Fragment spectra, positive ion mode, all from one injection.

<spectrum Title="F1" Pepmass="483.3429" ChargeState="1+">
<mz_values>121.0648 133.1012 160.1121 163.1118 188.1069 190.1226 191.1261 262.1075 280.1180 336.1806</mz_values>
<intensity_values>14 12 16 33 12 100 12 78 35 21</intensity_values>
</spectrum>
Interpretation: Low-mass fragments fit 163.1118 C11H15O+, 160.1121 C11H14N+, 133.1012 C10H13+, 121.0648 C8H9O+. Ranked ion formulas (unconfirmed): C26H47N2O6+, score 0.23. Observed at 384 s.

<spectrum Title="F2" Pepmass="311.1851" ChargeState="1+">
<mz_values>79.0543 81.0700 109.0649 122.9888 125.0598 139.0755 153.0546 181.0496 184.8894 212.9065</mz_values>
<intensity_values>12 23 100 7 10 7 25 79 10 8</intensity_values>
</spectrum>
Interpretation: Ion C17H27O5+, likely [M+H]+ of C17H26O5; structure open. Observed at 385 s.
Candidates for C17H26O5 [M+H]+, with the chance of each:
- CC(C)COC(=O)C1=C(C(=O)OCC(C)C)C2(C)CCC1O2: 0.11
- dibutyl 3-oxatricyclo[3.2.1.02,4]octane-6,7-dicarboxylate, CCCCOC(=O)C1C2CC(C3OC23)C1C(=O)OCCCC: 0.05
- other: 0.84
Assigned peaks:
- 181.0496 C9H9O4+
- 153.0546 C8H9O3+
- 139.0755 C8H11O2+
- 125.0598 C7H9O2+
- 109.0649 C7H9O+
- 81.0700 C6H9+
- 79.0543 C6H7+

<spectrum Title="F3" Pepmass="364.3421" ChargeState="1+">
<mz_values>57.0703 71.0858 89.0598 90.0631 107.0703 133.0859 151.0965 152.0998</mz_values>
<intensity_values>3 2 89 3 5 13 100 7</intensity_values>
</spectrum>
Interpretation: [M+NH4]+ of C20H42O4; a weak lead is 2-[2-(2-tetradecoxyethoxy)ethoxy]ethanol, CCCCCCCCCCCCCCOCCOCCOCCO or something close to it. Observed at 385 s.
Candidates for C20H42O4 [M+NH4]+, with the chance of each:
- 2-[2-(2-tetradecoxyethoxy)ethoxy]ethanol, CCCCCCCCCCCCCCOCCOCCOCCO: 0.60
- other: 0.40
Assigned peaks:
- 151.0965 C6H15O4+
- 107.0703 C4H11O3+

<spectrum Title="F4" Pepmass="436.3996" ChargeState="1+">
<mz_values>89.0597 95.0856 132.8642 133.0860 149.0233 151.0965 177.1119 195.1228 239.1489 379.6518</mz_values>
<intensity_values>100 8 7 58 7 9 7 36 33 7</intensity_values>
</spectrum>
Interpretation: [M+NH4]+ of C24H50O5; a weak lead is 2-[2-[2-(2-hexadecoxyethoxy)ethoxy]ethoxy]ethanol, CCCCCCCCCCCCCCCCOCCOCCOCCOCCO or something close to it. Observed at 385 s.
Candidates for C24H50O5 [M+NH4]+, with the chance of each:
- 2-[2-[2-(2-hexadecoxyethoxy)ethoxy]ethoxy]ethanol, CCCCCCCCCCCCCCCCOCCOCCOCCOCCO: 0.69
- other: 0.31
Assigned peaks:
- 195.1228 C8H19O5+
- 151.0965 C6H15O4+
- 95.0856 C7H11+

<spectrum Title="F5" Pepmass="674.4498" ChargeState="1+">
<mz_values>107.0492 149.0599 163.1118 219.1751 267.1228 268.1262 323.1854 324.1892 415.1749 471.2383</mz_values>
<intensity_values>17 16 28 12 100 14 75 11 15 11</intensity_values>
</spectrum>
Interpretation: Low-mass fragments fit 163.1118 C11H15O+, 107.0492 C7H7O+. Observed at 385 s.

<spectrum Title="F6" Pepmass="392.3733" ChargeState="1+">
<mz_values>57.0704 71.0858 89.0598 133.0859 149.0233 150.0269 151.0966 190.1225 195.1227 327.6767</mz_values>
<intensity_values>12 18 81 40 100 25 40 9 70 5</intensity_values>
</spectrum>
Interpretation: Tentative composition C22H50NO4+. Observed at 386 s.

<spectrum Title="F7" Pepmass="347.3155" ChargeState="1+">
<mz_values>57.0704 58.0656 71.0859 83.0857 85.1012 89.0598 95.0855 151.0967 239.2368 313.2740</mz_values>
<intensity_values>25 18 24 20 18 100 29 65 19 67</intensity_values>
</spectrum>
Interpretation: [M+H]+ of C20H42O4; a weak lead is 2-[2-(2-tetradecoxyethoxy)ethoxy]ethanol, CCCCCCCCCCCCCCOCCOCCOCCO or something close to it. Likely class: Organooxygen compounds. Observed at 387 s.
Candidates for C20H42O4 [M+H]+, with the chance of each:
- 2-[2-(2-tetradecoxyethoxy)ethoxy]ethanol, CCCCCCCCCCCCCCOCCOCCOCCO: 0.64
- other: 0.36
Assigned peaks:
- 313.2740 C19H37O3+ (CH6O lost)
- 151.0967 C6H15O4+
- 95.0855 C7H11+
- 85.1012 C6H13+
- 83.0857 C6H11+
- 71.0859 C5H11+
- 57.0704 C4H9+

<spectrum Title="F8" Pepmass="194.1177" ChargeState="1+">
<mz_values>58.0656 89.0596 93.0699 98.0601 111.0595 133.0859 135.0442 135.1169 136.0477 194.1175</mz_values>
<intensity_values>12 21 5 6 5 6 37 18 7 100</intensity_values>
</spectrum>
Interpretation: Tentative composition C11H16NO2+. Observed at 395 s.
Candidates, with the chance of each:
- (3-carboxyphenyl)methyl-trimethylazanium, C[N+](C)(C)Cc1cccc(C(=O)O)c1 as [M]+: 0.30
- (4-carboxyphenyl)methyl-trimethylazanium, C[N+](C)(C)Cc1ccc(C(=O)O)cc1 as [M]+: 0.17
- 1,3-Benzodioxolylbutanamine, CCC(N)Cc1ccc2c(c1)OCO2 as [M+H]+: 0.07
- other: 0.46
Assigned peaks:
- 194.1175 C11H16NO2+ (precursor)
- 135.1169 C10H15+ (CHNO2 lost)
- 135.0442 C8H7O2+ (C3H9N lost)
- 98.0601 C5H8NO+ (C6H8O lost)
- 93.0699 C7H9+
- 58.0656 C3H8N+

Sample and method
Organism or sample type: Homo sapiens
Instrument: Q Exactive
This injection: material: human milk
Tags: Human milk, Breastmilk
Accession: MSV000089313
